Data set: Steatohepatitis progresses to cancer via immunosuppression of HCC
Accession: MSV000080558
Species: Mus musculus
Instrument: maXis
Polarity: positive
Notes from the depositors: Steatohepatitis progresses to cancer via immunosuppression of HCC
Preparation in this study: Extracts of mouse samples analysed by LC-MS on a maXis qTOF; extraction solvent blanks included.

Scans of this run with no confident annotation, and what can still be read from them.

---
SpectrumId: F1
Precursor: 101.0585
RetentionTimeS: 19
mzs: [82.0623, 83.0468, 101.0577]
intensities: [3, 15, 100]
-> Composition C5H9O2+; not identified further. A better scan would help confirm this.

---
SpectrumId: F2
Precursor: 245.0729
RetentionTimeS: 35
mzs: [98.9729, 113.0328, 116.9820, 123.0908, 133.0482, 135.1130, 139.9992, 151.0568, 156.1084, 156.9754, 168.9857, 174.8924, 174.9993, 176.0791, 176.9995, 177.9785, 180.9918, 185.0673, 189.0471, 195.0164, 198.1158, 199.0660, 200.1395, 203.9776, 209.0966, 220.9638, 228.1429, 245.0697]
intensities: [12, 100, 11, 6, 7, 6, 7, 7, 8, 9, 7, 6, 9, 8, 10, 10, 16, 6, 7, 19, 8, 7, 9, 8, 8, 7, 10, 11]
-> No annotation.

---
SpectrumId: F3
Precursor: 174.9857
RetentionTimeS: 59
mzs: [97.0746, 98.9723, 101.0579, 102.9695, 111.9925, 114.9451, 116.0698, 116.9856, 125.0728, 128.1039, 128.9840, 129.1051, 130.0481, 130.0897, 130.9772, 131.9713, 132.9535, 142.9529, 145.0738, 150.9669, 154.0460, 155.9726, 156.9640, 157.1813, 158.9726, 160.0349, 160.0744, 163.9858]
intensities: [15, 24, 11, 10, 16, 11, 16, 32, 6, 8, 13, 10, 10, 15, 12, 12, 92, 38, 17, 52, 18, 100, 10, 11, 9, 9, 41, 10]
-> Not annotated.

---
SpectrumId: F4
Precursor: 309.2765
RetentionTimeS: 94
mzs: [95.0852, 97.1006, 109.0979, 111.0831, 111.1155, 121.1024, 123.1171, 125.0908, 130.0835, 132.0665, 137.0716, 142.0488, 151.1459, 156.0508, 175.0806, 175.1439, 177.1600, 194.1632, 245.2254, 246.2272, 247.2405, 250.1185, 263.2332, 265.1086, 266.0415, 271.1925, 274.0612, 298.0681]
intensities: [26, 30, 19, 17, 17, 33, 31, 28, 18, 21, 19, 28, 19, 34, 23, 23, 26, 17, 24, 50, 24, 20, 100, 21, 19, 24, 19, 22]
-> Best ion formula, uncertain: C20H37O2+. Some main peaks are unassigned, so the spectrum may be mixed.

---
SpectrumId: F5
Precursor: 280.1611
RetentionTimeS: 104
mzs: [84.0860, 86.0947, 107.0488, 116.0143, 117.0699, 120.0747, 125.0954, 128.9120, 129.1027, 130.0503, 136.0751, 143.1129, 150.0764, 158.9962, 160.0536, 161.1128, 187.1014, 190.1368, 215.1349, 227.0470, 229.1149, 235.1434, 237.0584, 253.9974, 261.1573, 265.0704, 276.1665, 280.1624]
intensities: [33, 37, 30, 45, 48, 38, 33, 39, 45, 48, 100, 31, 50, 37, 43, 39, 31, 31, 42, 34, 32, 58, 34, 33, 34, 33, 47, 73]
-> Best ion formula, uncertain: C12H23N3NaO3+. This ion alone may not settle the call.

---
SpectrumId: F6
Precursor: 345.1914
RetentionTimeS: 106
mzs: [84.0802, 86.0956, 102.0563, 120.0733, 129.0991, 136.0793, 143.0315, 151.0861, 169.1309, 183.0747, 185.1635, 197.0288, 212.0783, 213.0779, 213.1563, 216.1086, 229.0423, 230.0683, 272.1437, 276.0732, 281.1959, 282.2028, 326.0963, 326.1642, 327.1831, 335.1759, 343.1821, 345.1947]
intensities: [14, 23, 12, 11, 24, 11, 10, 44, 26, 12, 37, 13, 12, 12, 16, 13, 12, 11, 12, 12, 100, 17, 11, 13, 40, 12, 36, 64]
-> By mass alone: 86.0956 C5H12N+, 84.0802 C5H10N+. Possible markers: 86.0956 (leucine or isoleucine immonium).

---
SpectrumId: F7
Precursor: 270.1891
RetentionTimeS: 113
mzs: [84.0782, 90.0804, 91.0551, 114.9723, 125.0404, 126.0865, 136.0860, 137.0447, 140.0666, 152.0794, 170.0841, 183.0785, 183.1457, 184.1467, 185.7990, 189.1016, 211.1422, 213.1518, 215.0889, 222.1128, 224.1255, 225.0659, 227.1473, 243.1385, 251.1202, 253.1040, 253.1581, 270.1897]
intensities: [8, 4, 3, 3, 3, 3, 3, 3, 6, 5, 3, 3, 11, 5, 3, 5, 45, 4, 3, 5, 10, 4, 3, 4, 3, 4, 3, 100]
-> Best ion formula, uncertain: C12H24N5O2+. A better scan would help confirm this. (p = 0.66).
Ranked candidates for C12H23N5O2 [M+H]+: 0.24 cyclo(L-Leu-Arg), CC(C)CC1NC(=O)C(CCCNC(=N)N)NC1=O | 0.04 CCC(C)C1NC(=O)C(CCCNC(=N)N)NC1=O (in silico) | 0.72 other
Fragment ions: 136.0860 C7H10N3+ | 137.0447 C5H5N4O+ | 140.0666 C5H8N4O+• | 152.0794 C7H10N3O+ | 211.1422 C11H19N2O2+ | 224.1255 C10H16N4O2+• | 227.1473 C10H19N4O2+ | 270.1897 C12H24N5O2+ (precursor)

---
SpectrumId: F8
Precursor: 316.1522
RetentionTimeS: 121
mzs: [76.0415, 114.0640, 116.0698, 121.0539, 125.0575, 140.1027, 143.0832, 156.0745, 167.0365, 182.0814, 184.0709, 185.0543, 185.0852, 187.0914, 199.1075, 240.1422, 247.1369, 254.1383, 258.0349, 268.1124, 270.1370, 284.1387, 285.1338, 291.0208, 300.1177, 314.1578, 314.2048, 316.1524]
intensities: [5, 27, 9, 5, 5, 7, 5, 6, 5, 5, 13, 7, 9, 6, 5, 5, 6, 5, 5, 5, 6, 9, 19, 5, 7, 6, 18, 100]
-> By mass alone: 156.0745 C6H10N3O2+, 116.0698 C5H10NO2+, 114.0640 C4H8N3O+.

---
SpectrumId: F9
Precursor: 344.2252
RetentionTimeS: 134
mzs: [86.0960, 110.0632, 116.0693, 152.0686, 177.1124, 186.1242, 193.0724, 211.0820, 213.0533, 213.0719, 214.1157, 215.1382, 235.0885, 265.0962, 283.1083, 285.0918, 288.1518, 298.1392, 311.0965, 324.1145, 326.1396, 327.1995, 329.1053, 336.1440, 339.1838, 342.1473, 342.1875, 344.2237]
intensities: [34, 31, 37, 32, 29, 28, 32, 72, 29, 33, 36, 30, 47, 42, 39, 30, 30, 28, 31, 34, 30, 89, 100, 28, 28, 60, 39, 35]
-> Best ion formula, uncertain: C14H34NO8+. A better scan would help confirm this. Some main peaks are unassigned, so the spectrum may be mixed.

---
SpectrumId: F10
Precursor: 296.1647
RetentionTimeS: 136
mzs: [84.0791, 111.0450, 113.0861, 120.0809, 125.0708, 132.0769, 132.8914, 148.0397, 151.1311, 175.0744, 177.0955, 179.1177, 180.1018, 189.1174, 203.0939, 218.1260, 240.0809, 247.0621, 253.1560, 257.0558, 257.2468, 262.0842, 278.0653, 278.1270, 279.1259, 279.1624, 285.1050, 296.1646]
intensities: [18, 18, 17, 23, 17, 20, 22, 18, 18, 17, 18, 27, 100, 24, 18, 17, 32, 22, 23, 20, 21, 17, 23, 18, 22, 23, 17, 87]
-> Mass differences fit HNCO to 253.1560. By mass alone: 84.0791 C5H10N+. Possible markers: 84.0791 (lysine or pipecolate immonium).

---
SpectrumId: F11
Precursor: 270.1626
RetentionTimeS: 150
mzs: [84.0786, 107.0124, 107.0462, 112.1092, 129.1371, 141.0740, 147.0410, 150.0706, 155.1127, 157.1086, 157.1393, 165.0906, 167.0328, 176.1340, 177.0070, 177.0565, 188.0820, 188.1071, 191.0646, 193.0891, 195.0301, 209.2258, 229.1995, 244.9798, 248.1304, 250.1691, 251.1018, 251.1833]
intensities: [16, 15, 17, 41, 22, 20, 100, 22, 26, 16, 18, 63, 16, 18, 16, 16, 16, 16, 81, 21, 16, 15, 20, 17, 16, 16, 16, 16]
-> By mass alone: 129.1371 C7H17N2+.

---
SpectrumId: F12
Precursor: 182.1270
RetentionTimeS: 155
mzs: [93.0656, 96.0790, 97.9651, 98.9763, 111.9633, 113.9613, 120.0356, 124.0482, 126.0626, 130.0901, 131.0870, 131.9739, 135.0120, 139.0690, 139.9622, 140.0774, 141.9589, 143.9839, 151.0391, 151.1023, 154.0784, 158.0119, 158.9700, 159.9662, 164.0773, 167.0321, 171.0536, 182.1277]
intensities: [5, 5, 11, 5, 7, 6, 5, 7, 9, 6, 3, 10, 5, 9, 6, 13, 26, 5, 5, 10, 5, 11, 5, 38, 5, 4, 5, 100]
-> Best ion formula, uncertain: C9H16N3O+. This spectrum alone may not be enough to confirm it. Some main peaks are unassigned, so the spectrum may be mixed.

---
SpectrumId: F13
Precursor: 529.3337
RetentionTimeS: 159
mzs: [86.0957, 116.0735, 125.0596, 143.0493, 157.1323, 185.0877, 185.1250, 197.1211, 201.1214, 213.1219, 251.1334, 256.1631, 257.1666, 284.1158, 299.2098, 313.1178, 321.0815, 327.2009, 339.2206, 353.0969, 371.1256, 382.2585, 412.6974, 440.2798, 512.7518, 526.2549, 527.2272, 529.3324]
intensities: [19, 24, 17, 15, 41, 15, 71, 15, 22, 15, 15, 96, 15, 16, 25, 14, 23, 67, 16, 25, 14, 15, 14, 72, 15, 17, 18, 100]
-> By mass alone: 157.1323 C8H17N2O+, 86.0957 C5H12N+. Possible markers: 86.0957 (leucine or isoleucine immonium).

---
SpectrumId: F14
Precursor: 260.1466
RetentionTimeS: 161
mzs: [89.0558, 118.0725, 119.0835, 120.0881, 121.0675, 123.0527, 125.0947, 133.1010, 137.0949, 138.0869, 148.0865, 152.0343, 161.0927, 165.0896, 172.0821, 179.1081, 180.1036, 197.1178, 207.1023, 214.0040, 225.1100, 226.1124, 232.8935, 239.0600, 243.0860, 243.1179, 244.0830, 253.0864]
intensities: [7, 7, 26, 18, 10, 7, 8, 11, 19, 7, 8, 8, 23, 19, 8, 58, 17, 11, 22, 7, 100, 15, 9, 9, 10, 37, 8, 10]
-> Best ion formula, uncertain: C12H22NO5+.

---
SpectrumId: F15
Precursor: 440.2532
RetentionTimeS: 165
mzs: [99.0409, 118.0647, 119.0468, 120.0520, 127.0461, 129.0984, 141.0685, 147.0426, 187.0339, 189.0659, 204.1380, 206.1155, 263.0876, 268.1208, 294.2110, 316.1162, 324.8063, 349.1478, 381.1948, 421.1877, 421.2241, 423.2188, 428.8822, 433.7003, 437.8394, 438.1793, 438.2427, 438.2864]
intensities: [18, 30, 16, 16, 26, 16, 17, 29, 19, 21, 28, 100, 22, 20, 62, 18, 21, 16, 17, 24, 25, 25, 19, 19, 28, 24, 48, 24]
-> By mass alone: 141.0685 C11H9+, 118.0647 C8H8N+.

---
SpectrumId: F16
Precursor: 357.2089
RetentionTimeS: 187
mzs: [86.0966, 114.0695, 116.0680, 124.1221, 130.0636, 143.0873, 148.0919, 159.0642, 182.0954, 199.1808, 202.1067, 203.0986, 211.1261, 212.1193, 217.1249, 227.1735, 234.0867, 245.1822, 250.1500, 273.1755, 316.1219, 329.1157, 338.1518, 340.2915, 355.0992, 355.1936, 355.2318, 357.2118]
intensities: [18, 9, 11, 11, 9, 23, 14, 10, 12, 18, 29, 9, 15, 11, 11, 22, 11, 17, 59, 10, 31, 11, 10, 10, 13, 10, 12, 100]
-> By mass alone: 130.0636 C9H8N+, 86.0966 C5H12N+. Possible markers: 130.0636 (indole methylene), 86.0966 (leucine or isoleucine immonium).

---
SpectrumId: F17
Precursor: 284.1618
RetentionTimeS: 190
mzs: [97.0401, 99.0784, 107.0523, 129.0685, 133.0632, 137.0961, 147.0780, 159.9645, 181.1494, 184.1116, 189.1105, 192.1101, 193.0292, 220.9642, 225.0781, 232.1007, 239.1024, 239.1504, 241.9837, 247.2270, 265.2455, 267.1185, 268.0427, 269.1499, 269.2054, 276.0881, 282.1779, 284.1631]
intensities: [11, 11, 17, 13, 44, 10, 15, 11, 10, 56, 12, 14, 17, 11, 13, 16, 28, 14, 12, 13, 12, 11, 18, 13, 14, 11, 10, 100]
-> Mass differences fit C2H7N to 239.1024. By mass alone: 129.0685 C10H9+.

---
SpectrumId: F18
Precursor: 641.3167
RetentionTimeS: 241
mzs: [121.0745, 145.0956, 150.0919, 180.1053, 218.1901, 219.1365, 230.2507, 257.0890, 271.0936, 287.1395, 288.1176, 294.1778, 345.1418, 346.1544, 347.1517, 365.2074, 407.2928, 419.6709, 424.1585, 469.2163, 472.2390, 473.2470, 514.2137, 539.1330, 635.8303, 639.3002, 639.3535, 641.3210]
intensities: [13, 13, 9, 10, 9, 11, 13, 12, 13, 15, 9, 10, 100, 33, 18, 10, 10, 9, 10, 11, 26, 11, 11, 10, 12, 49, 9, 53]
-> By mass alone: 121.0745 C7H9N2+.

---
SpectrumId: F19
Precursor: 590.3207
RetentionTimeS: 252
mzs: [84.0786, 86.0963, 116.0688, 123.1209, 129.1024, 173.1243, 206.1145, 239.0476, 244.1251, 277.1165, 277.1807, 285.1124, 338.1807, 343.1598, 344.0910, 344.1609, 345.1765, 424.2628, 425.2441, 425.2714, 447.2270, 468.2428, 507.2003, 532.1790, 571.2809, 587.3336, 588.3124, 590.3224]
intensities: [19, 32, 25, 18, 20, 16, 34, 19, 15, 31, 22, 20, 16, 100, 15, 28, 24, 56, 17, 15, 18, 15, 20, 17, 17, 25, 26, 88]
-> By mass alone: 116.0688 C5H10NO2+, 86.0963 C5H12N+. Possible markers: 86.0963 (leucine or isoleucine immonium).
